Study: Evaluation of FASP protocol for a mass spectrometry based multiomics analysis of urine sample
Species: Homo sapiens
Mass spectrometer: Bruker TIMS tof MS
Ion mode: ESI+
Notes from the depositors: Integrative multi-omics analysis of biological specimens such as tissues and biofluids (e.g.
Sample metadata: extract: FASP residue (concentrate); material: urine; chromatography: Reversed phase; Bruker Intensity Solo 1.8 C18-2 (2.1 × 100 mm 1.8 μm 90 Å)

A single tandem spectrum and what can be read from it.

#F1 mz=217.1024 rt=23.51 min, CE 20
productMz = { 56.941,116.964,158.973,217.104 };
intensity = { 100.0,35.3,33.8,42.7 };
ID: Likely inorganic or metal-containing ion. A better scan would help confirm this.
